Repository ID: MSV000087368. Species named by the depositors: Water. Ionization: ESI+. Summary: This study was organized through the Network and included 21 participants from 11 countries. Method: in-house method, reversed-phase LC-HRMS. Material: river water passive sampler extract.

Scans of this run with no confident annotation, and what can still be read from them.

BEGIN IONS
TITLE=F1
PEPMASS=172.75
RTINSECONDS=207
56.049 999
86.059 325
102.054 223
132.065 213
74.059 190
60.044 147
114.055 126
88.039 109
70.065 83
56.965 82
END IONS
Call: No confident match or formula.

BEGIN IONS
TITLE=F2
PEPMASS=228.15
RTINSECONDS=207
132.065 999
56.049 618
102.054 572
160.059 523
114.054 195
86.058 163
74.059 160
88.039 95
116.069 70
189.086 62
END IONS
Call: No annotation.

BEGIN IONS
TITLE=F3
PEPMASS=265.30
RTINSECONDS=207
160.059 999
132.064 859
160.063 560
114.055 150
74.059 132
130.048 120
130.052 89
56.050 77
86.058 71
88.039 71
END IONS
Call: Small ions: 56.050 C3H6N+.

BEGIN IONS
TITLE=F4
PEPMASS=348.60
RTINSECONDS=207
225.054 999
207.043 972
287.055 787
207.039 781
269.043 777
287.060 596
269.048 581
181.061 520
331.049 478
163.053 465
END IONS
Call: Unassigned.

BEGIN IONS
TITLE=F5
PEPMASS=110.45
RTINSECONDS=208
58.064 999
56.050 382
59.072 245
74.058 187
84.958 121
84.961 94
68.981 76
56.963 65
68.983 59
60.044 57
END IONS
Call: No confident match or formula.

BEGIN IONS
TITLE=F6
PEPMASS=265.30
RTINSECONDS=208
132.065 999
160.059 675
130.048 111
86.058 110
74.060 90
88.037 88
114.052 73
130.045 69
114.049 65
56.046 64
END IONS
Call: Not annotated.

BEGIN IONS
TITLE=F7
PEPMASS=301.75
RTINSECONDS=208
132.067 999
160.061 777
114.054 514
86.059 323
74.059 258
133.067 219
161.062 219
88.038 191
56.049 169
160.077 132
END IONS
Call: Unknown.

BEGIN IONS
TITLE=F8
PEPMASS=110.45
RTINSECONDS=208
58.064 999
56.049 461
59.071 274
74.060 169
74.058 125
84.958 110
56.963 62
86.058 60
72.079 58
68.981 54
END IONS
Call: No annotation.

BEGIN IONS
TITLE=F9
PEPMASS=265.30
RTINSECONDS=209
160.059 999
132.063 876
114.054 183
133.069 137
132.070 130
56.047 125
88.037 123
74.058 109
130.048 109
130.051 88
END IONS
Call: Unassigned.

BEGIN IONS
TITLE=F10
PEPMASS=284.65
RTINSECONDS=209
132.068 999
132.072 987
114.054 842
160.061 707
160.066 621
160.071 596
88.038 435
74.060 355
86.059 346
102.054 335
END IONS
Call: Small ions: 74.060 C3H8NO+.

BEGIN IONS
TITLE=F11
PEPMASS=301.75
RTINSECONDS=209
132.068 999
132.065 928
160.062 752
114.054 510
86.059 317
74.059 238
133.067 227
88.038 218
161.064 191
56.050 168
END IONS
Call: Small ions: 56.050 C3H6N+.

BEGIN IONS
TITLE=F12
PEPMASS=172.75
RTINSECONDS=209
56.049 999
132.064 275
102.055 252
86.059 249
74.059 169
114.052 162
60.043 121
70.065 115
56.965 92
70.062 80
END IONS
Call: Unassigned.

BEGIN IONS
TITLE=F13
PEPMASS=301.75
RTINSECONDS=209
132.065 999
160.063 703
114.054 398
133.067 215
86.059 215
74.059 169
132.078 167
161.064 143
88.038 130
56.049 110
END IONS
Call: Unknown.

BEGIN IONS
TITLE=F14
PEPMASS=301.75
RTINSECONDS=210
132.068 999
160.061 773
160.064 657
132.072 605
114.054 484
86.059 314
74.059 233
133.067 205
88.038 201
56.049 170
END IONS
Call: No confident match or formula.

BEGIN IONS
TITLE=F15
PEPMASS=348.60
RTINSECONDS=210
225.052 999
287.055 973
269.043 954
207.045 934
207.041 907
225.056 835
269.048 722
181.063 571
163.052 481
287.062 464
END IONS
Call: No annotation.

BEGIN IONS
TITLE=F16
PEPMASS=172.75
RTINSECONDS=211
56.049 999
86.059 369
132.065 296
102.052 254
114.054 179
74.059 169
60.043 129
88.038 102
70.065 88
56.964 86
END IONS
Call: Not annotated.

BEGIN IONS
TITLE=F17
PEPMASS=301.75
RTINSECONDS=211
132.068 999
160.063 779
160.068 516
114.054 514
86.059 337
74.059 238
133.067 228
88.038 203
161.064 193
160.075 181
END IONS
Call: No confident match or formula.

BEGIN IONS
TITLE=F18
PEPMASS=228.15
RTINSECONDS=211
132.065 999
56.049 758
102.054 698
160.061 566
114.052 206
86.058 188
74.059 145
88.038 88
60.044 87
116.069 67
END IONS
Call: Unassigned.

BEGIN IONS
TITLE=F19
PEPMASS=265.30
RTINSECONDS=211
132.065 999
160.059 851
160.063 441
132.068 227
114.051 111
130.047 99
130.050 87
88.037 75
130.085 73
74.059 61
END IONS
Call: Unknown.

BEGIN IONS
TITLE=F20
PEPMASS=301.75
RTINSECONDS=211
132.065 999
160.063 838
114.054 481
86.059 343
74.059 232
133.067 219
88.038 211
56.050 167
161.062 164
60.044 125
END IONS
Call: Small ions: 60.044 C2H6NO+, 56.050 C3H6N+.

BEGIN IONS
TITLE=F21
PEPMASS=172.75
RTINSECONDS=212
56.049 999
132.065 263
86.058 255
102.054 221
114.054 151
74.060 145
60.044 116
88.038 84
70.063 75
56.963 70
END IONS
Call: Unassigned.

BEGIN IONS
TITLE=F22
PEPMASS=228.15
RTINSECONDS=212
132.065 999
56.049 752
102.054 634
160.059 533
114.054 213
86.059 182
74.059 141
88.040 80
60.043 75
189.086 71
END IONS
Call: No annotation.

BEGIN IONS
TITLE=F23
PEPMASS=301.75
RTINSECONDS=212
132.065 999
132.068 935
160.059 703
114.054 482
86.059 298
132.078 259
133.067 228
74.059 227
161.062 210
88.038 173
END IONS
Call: Unassigned.

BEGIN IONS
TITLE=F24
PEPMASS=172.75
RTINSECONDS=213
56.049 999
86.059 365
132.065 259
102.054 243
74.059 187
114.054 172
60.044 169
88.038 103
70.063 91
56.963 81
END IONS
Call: Unknown.

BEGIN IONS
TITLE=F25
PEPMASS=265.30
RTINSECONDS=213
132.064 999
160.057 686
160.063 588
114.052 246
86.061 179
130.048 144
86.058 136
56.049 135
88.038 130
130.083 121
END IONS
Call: Unassigned.

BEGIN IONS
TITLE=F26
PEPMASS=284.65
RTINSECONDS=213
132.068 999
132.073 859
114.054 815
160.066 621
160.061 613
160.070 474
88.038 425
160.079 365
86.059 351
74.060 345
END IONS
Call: Small ions: 74.060 C3H8NO+.

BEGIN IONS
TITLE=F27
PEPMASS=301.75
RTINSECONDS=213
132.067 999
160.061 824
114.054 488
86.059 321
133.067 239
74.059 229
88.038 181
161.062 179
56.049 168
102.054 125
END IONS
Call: Unassigned.

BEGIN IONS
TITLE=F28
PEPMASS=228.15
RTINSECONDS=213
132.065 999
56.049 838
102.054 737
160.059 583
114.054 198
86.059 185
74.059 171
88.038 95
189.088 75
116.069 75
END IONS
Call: No annotation.

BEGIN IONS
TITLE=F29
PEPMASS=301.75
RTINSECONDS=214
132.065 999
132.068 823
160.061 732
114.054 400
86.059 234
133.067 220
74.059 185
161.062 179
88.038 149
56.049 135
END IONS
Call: Not annotated.

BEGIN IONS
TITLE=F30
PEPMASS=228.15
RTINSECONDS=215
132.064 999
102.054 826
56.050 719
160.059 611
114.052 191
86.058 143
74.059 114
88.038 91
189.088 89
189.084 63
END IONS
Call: Small ions: 56.050 C3H6N+.

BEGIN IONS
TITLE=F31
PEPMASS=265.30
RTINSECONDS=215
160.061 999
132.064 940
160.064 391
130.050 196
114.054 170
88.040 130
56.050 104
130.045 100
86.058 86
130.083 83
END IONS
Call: Small ions: 56.050 C3H6N+.

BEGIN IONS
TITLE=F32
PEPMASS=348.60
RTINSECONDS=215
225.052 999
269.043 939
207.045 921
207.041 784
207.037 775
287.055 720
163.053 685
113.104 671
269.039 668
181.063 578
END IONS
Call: No confident match or formula.

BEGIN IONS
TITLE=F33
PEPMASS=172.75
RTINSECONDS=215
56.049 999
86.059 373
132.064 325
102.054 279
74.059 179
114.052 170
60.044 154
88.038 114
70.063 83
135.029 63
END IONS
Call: No annotation.

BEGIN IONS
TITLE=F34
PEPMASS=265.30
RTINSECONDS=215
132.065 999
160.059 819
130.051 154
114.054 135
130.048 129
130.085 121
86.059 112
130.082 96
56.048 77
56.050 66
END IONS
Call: Small ions: 56.050 C3H6N+.
